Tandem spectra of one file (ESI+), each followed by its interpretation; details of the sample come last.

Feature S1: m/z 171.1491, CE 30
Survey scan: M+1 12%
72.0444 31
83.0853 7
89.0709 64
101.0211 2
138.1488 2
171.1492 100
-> Fragments: 89.0709 C3H9N2O+, 83.0853 C6H11+, 72.0444 C3H6NO+. Ion C9H19N2O+, likely [M+H]+ of C9H18N2O; structure open. It comes off at 84 s.
Possible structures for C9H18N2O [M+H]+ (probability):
- 3-Cyclohexyl-1,1-dimethylurea, CN(C)C(=O)NC1CCCCC1 (23%)
- other (77%)

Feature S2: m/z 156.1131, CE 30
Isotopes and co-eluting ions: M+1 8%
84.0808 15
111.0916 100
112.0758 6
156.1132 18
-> Losses from the precursor: CH3NO to 111.0916. Fragment formulas: 111.0916 C6H11N2+, 84.0808 C5H10N+. Ion C7H14N3O+, likely [M+H]+ of C7H13N3O; structure open. Class: Carboxylic acids and derivatives. It comes off at 86 s.

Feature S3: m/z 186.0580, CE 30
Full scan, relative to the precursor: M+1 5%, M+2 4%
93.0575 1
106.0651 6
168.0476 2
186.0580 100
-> Losses from the precursor: H2O to 168.0476. Best ion formula, uncertain: C8H12NO2S+. This spectrum alone may not be enough to confirm it. It comes off at 85 s.

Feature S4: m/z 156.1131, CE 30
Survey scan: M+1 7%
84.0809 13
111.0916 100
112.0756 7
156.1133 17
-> Losses from the precursor: CH3NO to 111.0916. Ion C7H14N3O+, likely [M+H]+ of C7H13N3O; structure open. Class: Carboxylic acids and derivatives. It comes off at 83 s.

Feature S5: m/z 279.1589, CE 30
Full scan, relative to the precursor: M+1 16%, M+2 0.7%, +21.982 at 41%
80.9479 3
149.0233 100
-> Ion C16H23O4+, likely [M+H]+ of C16H22O4; structure open. Class: Benzene and substituted derivatives. It comes off at 84 s.
Possible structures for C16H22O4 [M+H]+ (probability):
- Dibutyl phthalate, CCCCOC(=O)c1ccccc1C(=O)OCCCC (38%)
- other (62%)

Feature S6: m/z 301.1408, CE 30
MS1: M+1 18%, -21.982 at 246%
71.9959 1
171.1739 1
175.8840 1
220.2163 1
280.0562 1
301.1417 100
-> Composition C16H22NaO4+; not identified further. Another ion of the same compound would help confirm this. It comes off at 90 s.

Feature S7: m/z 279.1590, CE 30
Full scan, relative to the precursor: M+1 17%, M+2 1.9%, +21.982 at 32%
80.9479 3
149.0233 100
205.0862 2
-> Ion C16H23O4+, likely [M+H]+ of C16H22O4; structure open. Class: Benzene and substituted derivatives. It comes off at 82 s.
Possible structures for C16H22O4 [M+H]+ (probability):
- Dibutyl phthalate, CCCCOC(=O)c1ccccc1C(=O)OCCCC (38%)
- other (62%)

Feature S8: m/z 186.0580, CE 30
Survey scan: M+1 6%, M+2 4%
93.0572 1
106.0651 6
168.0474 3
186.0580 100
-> Losses from the precursor: H2O to 168.0474. Best ion formula, uncertain: C8H12NO2S+. This spectrum alone may not be enough to confirm it. It comes off at 81 s.

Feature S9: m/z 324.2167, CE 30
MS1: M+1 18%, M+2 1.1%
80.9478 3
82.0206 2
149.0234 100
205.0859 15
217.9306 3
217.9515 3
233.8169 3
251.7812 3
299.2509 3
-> Ion C18H30NO4+, likely [M+NH4]+ of C18H26O4; structure open. Class: Benzene and substituted derivatives. It comes off at 88 s.
Possible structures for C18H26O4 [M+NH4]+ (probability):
- 1-O-butyl 2-O-hexyl benzene-1,2-dicarboxylate, CCCCCCOC(=O)c1ccccc1C(=O)OCCCC (12%)
- other (88%)

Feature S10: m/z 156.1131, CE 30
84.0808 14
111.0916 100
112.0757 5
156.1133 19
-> Losses from the precursor: CH3NO to 111.0916. Assigned ions: 112.0757 C6H10NO+, 111.0916 C6H11N2+, 84.0808 C5H10N+. Ion C7H14N3O+, likely [M+H]+ of C7H13N3O; structure open. Class: Carboxylic acids and derivatives. It comes off at 90 s.

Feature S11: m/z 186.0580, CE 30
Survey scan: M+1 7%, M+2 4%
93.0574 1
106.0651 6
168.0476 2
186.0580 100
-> Losses from the precursor: H2O to 168.0476. Best ion formula, uncertain: C8H12NO2S+. This spectrum alone may not be enough to confirm it. It comes off at 83 s.

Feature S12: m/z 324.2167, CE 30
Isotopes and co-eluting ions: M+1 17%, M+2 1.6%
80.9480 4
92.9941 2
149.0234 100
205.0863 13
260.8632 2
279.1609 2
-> Tentatively 2-O-(3-methylbutyl) 1-O-pentyl benzene-1,2-dicarboxylate, CCCCCOC(=O)c1ccccc1C(=O)OCCC(C)C or a related isomer (C18H26O4, [M+NH4]+). Class: Benzene and substituted derivatives. It comes off at 83 s.

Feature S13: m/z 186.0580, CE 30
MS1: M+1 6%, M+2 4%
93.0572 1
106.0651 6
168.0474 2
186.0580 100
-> Losses from the precursor: H2O to 168.0474. Best ion formula, uncertain: C8H12NO2S+. This spectrum alone may not be enough to confirm it. It comes off at 88 s.

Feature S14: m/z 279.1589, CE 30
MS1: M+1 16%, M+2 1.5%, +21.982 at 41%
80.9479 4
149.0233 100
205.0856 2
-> Ion C16H23O4+, likely [M+H]+ of C16H22O4; structure open. Class: Benzene and substituted derivatives. It comes off at 87 s.
Possible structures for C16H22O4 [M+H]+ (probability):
- Dibutyl phthalate, CCCCOC(=O)c1ccccc1C(=O)OCCCC (39%)
- Diisobutyl phthalate, CC(C)COC(=O)c1ccccc1C(=O)OCC(C)C (4%)
- Octyl hydrogen phthalate, CCCCCCCCOC(=O)c1ccccc1C(=O)O (3%)
- other (54%)

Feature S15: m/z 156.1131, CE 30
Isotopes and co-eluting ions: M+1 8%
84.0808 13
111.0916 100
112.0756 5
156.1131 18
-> Losses from the precursor: CH3NO to 111.0916. Assigned ions: 112.0756 C6H10NO+, 111.0916 C6H11N2+, 84.0808 C5H10N+. Ion C7H14N3O+, likely [M+H]+ of C7H13N3O; structure open. Class: Carboxylic acids and derivatives. It comes off at 81 s.

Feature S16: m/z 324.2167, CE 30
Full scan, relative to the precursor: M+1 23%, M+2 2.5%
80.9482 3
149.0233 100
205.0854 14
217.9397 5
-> Ion C18H30NO4+, likely [M+NH4]+ of C18H26O4; structure open. Class: Benzene and substituted derivatives. It comes off at 91 s.
Possible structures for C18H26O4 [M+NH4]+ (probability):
- 1-O-butyl 2-O-hexyl benzene-1,2-dicarboxylate, CCCCCCOC(=O)c1ccccc1C(=O)OCCCC (12%)
- other (88%)

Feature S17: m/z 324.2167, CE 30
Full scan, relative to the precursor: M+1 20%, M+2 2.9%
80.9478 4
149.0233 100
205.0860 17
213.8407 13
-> Ion C18H30NO4+, likely [M+NH4]+ of C18H26O4; structure open. Class: Benzene and substituted derivatives. It comes off at 85 s.
Possible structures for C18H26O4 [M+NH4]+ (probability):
- 1-O-butyl 2-O-hexyl benzene-1,2-dicarboxylate, CCCCCCOC(=O)c1ccccc1C(=O)OCCCC (12%)
- other (88%)

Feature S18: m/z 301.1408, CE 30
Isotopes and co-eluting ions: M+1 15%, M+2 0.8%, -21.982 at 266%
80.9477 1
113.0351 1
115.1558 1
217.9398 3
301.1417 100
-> Composition C16H22NaO4+; not identified further. Another ion of the same compound would help confirm this. It comes off at 85 s.

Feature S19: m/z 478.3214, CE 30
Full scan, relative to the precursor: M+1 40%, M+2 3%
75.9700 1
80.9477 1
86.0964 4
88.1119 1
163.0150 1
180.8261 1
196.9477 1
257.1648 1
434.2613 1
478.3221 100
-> Best ion formula, uncertain: C33H40N3+. This scan alone may not settle the call. It comes off at 81 s.

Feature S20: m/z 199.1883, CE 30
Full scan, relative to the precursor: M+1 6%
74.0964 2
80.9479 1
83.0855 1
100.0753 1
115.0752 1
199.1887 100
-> Low-mass fragments fit 74.0964 C4H12N+. Formula: undetermined. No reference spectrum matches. It comes off at 85 s.

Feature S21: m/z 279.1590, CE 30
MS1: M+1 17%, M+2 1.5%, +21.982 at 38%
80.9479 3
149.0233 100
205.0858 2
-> Tentatively Dibutyl phthalate, CCCCOC(=O)c1ccccc1C(=O)OCCCC or a related isomer (C16H22O4, [M+H]+). Class: Benzene and substituted derivatives. It comes off at 91 s.
Possible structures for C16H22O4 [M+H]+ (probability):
- Dibutyl phthalate, CCCCOC(=O)c1ccccc1C(=O)OCCCC (38%)
- Diisobutyl phthalate, CC(C)COC(=O)c1ccccc1C(=O)OCC(C)C (4%)
- Octyl hydrogen phthalate, CCCCCCCCOC(=O)c1ccccc1C(=O)O (3%)
- other (55%)

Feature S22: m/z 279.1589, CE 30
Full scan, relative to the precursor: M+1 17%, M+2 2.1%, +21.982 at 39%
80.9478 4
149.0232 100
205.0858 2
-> Ion C16H23O4+, likely [M+H]+ of C16H22O4; structure open. Class: Benzene and substituted derivatives. It comes off at 89 s.
Possible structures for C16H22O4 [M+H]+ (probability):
- Dibutyl phthalate, CCCCOC(=O)c1ccccc1C(=O)OCCCC (39%)
- Diisobutyl phthalate, CC(C)COC(=O)c1ccccc1C(=O)OCC(C)C (4%)
- Octyl hydrogen phthalate, CCCCCCCCOC(=O)c1ccccc1C(=O)O (3%)
- other (54%)

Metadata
Species: Homo sapiens
Instrument: Thermo Q Exactive HF hybrid Orbitrap
This injection: method: reversed phase C18, positive mode; material: iPSC-derived cardiomyocytes; treatment: fatty acid supplementation; mass range: lowmz; time: 12 days; genotype: wild type
Study: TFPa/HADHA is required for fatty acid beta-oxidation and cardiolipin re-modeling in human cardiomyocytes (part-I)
